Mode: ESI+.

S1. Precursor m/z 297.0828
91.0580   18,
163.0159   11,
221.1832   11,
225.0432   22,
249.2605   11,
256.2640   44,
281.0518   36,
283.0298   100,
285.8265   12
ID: Likely metal adduct ion. Estimated probability 0.76. Elutes at 193 s.

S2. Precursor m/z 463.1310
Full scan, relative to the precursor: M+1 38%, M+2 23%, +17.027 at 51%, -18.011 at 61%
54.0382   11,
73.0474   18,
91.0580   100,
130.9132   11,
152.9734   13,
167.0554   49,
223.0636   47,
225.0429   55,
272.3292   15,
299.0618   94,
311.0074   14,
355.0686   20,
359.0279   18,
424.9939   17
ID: Best ion formula, uncertain: C23H22F3N2O3S+. Estimated probability 0.90. Elutes at 194 s.
Assigned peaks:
355.0686: C19H10F3N2O2+ (loss of C4H12OS)
299.0618: C16H13NO3S+•
152.9734: C3F3N2S+
91.0580: C4H11S+

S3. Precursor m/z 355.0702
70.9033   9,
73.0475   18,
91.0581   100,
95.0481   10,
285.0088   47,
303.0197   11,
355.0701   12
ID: Likely siloxane background ion. Estimated probability 0.95. Elutes at 194 s.

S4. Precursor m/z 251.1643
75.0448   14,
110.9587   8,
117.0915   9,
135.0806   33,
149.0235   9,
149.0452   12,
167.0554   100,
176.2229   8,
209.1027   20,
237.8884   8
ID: Best ion formula, uncertain: C15H23O3+. May be an in-source fragment. Some main peaks are unassigned, so the spectrum may be mixed. The spectrum may be mixed. Elutes at 194 s.

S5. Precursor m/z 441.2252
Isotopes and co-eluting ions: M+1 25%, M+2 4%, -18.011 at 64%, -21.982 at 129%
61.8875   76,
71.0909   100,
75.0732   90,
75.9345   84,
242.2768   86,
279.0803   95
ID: Best ion formula, uncertain: C24H34NaO6+. A better scan would help confirm this. Some main peaks are unassigned, so the spectrum may be mixed. Elutes at 195 s.

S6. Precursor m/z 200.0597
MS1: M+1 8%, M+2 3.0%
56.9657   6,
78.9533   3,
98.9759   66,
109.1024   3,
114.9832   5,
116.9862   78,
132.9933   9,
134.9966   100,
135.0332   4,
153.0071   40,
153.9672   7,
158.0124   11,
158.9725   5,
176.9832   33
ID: Reads as calcium adduct ion (CaC8H13N2Na+). Estimated probability 0.68. Elutes at 195 s.

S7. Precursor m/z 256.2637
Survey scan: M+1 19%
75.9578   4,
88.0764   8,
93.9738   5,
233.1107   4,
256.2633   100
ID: The ion is C16H34NO+. Elutes at 195 s.

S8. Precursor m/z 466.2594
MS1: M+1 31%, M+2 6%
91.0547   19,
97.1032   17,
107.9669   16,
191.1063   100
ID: Best ion formula, uncertain: C28H36NO5+. Estimated probability 0.84. Elutes at 196 s.
Assigned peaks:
191.1063: C12H15O2+
91.0547: C7H7+

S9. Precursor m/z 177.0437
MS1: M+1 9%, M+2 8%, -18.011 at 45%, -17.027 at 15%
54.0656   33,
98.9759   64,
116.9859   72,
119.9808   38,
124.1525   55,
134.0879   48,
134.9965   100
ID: Reads as calcium adduct ion (CaC5H13O4+). Estimated probability 0.96. Elutes at 196 s.

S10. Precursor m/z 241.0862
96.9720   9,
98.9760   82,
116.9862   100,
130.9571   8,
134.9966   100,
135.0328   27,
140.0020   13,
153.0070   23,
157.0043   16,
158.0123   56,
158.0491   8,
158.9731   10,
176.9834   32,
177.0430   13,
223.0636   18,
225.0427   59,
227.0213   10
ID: Reads as calcium adduct ion (CaC9H17N2O3+). Estimated probability 0.76. The spectrum may be mixed. Elutes at 196 s.

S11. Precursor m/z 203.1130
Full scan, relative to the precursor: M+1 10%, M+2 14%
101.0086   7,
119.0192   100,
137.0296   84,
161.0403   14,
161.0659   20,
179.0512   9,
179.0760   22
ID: Reads as magnesium adduct ion (MgC8H19O4+). Estimated probability 0.80. Elutes at 196 s.

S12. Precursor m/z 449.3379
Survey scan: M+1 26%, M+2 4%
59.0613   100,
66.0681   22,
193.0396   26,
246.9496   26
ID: Best ion formula, uncertain: C26H45N2O4+. A better scan would help confirm this. Estimated probability 0.77. Elutes at 197 s.
Assigned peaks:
59.0613: C2H7N2+

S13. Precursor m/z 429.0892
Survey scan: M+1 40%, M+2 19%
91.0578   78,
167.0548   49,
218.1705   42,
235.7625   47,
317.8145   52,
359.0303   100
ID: Likely siloxane background ion. A better scan would help confirm this. Estimated probability 0.93. Elutes at 197 s.

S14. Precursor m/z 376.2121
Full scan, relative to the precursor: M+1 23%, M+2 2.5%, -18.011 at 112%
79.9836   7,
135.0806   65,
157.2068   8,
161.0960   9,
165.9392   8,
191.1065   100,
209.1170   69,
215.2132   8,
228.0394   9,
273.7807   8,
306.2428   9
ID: Likely Bisphenol A (2,3-dihydroxypropyl) glycidyl ether, CC(C)(c1ccc(OCC(O)CO)cc1)c1ccc(OCC2CO2)cc1 (C21H26O5, [M+NH4]+). Likely class: Benzene and substituted derivatives. Estimated probability 0.87. Elutes at 198 s.
Ranked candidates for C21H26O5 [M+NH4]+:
Bisphenol A (2,3-dihydroxypropyl) glycidyl ether, CC(C)(c1ccc(OCC(O)CO)cc1)c1ccc(OCC2CO2)cc1 87%
not listed 13%
Assigned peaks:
209.1170: C12H17O3+ (piece *C(C)(C)c1ccc(OCC(O)CO)cc1)
191.1065: C12H15O2+ (piece *C(C)(C)c1ccc(OCC2CO2)cc1)
161.0960: C11H13O+
135.0806: C9H11O+

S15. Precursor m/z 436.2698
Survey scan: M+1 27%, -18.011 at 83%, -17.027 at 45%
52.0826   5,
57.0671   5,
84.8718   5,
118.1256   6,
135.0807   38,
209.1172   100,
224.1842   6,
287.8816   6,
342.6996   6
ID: C24H38NO6+; most likely C24H34O6 as [M+NH4]+. No structure assigned. Likely class: Benzene and substituted derivatives. Estimated probability 0.83. Elutes at 198 s.
Ranked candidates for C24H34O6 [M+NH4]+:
CC(C)OCC(O)COc1ccc(C(C)(C)c2ccc(OCC(O)CO)cc2)cc1 21%
not listed 79%
Assigned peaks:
209.1172: C12H17O3+
135.0807: C9H11O+

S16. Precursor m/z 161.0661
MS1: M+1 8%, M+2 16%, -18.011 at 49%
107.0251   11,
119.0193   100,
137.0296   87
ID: Reads as magnesium adduct ion (MgC5H13O4+). Estimated probability 0.81. Elutes at 198 s.

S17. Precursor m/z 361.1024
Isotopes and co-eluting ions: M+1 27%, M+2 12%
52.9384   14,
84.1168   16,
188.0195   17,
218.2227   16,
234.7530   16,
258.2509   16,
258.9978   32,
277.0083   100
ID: Not annotated. Elutes at 198 s.

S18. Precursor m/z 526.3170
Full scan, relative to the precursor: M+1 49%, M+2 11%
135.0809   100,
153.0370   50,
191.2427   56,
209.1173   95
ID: C31H44NO6+; most likely C31H40O6 as [M+NH4]+. No structure assigned. A better scan would help confirm this. Estimated probability 0.79. Elutes at 198 s.
Assigned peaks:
209.1173: C12H17O3+
135.0809: C9H11O+

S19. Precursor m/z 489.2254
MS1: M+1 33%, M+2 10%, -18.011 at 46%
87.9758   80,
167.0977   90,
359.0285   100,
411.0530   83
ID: The ion is C28H34NaO6+. Another ion of the same compound would help confirm this. Some main peaks are unassigned, so the spectrum may be mixed. Elutes at 199 s.

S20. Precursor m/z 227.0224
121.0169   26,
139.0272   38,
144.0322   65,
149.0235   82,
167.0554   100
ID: Likely siloxane background ion. Estimated probability 0.95. The spectrum may be mixed. Elutes at 199 s.

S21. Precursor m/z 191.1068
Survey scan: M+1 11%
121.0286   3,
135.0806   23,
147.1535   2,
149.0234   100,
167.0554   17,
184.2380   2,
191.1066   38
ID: The ion is C12H15O2+. Another ion of the same compound would help confirm this. Some main peaks are unassigned, so the spectrum may be mixed. Elutes at 199 s.

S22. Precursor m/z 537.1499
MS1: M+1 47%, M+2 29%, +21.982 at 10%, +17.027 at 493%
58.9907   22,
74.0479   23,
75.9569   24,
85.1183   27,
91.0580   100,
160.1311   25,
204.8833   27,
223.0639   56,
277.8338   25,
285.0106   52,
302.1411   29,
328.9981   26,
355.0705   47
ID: Likely siloxane background ion. A better scan would help confirm this. Estimated probability 0.93. Elutes at 199 s.

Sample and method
Organism: Homo sapiens
Acquired on: Thermo Scientific Q Exactive Orbitrap
Run details: clinical group: secondary progressive multiple sclerosis; method: lipidomics positive mode; time: 1 month after transplantation; material: cerebrospinal fluid; treatment: intracerebroventricular transplantation of allogeneic neural stem cells; time group: FU1
Data set: Intracerebroventricular Transplantation of Foetal Allogeneic Neural Stem Cells in Patients with Secondary Progressive Multiple Sclerosis (hNSC-SPMS): a phase I dose-escalation clinical trial - Metabolomics Analysis of Human CSF
